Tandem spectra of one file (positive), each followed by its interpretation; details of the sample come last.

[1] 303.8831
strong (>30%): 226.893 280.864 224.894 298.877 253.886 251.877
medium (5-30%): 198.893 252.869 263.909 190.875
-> Reads as inorganic or metal-containing ion. A better scan would help confirm this. Confidence 0.76. It comes off at 781 s.

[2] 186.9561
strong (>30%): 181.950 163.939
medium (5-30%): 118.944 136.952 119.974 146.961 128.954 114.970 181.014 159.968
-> Reads as inorganic or metal-containing ion. Confidence 0.80. It comes off at 772 s.

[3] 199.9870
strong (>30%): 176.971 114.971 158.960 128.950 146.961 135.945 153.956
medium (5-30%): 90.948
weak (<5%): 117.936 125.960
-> Reads as inorganic or metal-containing ion. Confidence 0.80. It comes off at 782 s.

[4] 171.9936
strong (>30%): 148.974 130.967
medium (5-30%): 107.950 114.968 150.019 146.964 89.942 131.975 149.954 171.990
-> Reads as inorganic or metal-containing ion. Confidence 0.80. It comes off at 779 s.

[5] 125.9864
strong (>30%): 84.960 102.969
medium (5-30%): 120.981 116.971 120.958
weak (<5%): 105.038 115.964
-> Reads as inorganic or metal-containing ion. Confidence 0.80. It comes off at 769 s.

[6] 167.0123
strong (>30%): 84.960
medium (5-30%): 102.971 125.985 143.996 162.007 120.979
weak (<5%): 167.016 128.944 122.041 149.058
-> Reads as inorganic or metal-containing ion. Confidence 0.80. It comes off at 770 s.

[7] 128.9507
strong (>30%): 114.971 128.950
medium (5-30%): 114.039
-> Best ion formula, uncertain: C2H3Cl2O2+. A better scan would help confirm this. Some main peaks are unassigned, so the spectrum may be mixed. It comes off at 781 s.

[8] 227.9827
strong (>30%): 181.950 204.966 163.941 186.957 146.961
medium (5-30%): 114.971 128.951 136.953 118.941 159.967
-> Reads as inorganic or metal-containing ion. Confidence 0.80. It comes off at 781 s.

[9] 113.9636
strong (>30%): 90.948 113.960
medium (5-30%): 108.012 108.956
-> Probably not a sample metabolite as such: iron adduct ion, FeC2H4NO+. A better scan would help confirm this. Confidence 0.94. It comes off at 775 s.

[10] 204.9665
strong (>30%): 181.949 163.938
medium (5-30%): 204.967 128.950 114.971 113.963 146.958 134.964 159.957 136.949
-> Reads as inorganic or metal-containing ion. Confidence 0.80. It comes off at 781 s.

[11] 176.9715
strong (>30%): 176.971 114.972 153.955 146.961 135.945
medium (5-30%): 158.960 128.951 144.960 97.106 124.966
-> Reads as inorganic or metal-containing ion. Confidence 0.80. It comes off at 776 s.

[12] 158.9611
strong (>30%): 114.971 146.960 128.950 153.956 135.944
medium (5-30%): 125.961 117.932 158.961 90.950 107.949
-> Reads as inorganic or metal-containing ion. Confidence 0.80. It comes off at 780 s.

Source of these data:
Instrument: maXis
Run details: run type: blank
Study: AMG 500 09202016
Tags: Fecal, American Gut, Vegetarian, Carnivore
